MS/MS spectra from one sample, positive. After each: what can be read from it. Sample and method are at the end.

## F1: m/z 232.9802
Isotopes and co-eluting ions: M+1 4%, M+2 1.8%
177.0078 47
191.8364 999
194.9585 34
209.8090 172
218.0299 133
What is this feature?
Likely inorganic or metal-containing ion. A better scan would help confirm this. tR 19.2 min. Energy setting: 35.

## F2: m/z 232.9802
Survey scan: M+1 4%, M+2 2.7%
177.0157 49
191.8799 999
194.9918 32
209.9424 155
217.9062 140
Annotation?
Likely inorganic or metal-containing ion. tR 19.2 min. Energy setting: 35.

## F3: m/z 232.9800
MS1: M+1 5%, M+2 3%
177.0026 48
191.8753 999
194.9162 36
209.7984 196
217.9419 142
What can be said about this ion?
Likely inorganic or metal-containing ion. A better scan would help confirm this. tR 19.1 min. Energy setting: 35.

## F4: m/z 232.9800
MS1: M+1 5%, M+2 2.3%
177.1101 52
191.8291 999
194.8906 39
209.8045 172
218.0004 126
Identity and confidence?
Likely inorganic or metal-containing ion. tR 19.0 min. Energy setting: 35.

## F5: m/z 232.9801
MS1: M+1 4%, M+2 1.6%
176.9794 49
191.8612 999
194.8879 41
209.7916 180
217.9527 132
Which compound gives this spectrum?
Likely inorganic or metal-containing ion. A better scan would help confirm this. tR 19.2 min. Energy setting: 35.

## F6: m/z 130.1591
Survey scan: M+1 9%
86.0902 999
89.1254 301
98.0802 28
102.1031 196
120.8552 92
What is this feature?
Best ion formula, uncertain: C8H20N+. Much of the strong signal is not assigned to this ion. tR 19.0 min. Energy setting: 35.

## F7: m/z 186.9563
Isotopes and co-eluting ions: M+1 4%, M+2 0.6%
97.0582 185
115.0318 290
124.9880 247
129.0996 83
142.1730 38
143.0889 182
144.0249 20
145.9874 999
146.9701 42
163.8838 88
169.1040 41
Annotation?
Likely inorganic or metal-containing ion. A better scan would help confirm this. tR 19.0 min. Energy setting: 35.

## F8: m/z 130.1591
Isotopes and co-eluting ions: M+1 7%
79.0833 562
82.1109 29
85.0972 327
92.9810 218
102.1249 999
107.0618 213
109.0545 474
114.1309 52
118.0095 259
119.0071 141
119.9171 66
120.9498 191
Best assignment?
Best ion formula, uncertain: C8H20N+. Much of the strong signal is not assigned to this ion. tR 18.9 min. Energy setting: 35.

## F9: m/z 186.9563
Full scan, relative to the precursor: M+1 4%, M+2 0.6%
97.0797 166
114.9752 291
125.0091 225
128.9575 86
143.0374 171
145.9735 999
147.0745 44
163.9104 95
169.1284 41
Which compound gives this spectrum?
Likely inorganic or metal-containing ion. A better scan would help confirm this. tR 18.9 min. Energy setting: 35.

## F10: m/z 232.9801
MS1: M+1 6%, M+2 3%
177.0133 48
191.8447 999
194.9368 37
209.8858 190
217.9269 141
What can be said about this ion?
Likely inorganic or metal-containing ion. A better scan would help confirm this. tR 19.0 min. Energy setting: 35.

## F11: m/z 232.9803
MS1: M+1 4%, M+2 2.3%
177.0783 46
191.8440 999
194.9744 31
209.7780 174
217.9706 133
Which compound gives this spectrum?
Likely inorganic or metal-containing ion. tR 19.1 min. Energy setting: 35.

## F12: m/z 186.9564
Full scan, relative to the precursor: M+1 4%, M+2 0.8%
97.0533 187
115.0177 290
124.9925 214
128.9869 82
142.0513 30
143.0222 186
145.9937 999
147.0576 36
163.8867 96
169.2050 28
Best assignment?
Likely inorganic or metal-containing ion. A better scan would help confirm this. tR 19.0 min. Energy setting: 35.

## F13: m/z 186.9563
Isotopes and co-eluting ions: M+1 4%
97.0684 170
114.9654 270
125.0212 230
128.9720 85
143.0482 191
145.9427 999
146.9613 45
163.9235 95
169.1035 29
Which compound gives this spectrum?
Likely inorganic or metal-containing ion. A better scan would help confirm this. tR 19.1 min. Energy setting: 35.

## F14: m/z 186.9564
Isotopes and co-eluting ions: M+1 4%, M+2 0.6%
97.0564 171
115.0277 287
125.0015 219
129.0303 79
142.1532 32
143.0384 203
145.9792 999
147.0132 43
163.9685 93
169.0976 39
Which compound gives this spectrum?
Likely inorganic or metal-containing ion. A better scan would help confirm this. tR 19.1 min. Energy setting: 35.

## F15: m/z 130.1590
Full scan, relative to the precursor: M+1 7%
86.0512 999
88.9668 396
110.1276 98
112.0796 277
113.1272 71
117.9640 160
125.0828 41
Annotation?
Best ion formula, uncertain: C8H20N+. Much of the strong signal is not assigned to this ion. tR 19.1 min. Energy setting: 35.

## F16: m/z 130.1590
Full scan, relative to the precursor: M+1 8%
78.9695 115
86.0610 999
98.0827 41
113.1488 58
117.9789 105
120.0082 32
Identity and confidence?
Best ion formula, uncertain: C8H20N+. Much of the strong signal is not assigned to this ion. tR 19.0 min. Energy setting: 35.

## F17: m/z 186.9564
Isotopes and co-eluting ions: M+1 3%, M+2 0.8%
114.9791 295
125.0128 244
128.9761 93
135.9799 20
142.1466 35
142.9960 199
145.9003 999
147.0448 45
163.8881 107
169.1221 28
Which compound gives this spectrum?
Likely inorganic or metal-containing ion. A better scan would help confirm this. tR 19.1 min. Energy setting: 35.

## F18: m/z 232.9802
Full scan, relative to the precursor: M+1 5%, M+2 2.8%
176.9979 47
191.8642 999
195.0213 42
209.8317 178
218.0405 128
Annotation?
Likely inorganic or metal-containing ion. tR 19.0 min. Energy setting: 35.

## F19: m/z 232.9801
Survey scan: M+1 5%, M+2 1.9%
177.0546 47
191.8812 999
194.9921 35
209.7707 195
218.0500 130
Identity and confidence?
Likely inorganic or metal-containing ion. A better scan would help confirm this. tR 18.9 min. Energy setting: 35.

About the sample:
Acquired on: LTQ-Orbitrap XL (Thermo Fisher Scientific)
Sample: a blank or control run
Dataset: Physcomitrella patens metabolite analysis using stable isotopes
